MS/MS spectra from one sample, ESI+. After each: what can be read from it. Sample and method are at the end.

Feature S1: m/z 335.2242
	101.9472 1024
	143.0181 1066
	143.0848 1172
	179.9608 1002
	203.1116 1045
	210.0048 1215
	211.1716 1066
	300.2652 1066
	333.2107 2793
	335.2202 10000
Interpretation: Ion formula probably C20H31O4+. A better scan would help confirm this. RT 249 s.

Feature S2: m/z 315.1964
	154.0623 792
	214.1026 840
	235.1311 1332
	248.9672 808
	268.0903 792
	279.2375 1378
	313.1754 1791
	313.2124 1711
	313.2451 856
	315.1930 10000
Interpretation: Ion formula probably C20H27O3+. RT 286 s.

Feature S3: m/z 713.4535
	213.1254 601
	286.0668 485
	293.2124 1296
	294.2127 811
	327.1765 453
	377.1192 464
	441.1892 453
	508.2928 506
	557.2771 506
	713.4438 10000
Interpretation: Ion formula probably C36H66NaO12+. Another ion of the same compound would help confirm this. RT 324 s.
Fragment ions: 293.2124: C18H29O3+; 441.1892: C16H34NaO12+; 713.4438: precursor

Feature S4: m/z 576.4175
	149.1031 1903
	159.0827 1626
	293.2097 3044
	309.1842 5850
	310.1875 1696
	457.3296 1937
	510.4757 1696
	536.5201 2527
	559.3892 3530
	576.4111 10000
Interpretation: Ion formula probably C30H58NO9+. A better scan would help confirm this. RT 335 s.
Fragment ions: 293.2097: C18H29O3+; 309.1842: C21H25O2+; 457.3296: C29H45O4+; 559.3892: C30H55O9+; 576.4111: precursor

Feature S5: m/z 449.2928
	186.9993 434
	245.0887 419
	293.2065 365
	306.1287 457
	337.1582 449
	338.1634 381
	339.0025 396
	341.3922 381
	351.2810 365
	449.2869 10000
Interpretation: Ion formula probably C24H42NaO6+. Another ion of the same compound would help confirm this. RT 336 s.

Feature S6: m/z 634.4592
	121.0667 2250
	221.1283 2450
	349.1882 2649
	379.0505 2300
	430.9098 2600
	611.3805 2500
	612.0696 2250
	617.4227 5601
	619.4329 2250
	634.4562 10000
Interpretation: Ion formula probably C33H64NO10+. A better scan would help confirm this. Much of the strong signal is not assigned to this ion. RT 382 s.

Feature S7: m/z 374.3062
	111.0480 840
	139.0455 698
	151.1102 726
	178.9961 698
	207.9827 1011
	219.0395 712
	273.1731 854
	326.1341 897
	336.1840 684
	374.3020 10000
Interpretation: Ion formula probably C24H40NO2+. A better scan would help confirm this. RT 458 s.

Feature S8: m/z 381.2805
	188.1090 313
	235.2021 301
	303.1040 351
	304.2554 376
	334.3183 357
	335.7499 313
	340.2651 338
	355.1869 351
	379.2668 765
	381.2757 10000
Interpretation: Ion formula probably C24H38NaO2+. Another ion of the same compound would help confirm this. RT 500 s.

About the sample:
Organism: Cyanobacteria
Mass spectrometer: maXis
Preparation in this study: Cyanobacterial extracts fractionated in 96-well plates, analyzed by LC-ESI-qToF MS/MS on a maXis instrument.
Method: LC-ESI-qToF MS/MS, maXis
Title: Cyanobacteria
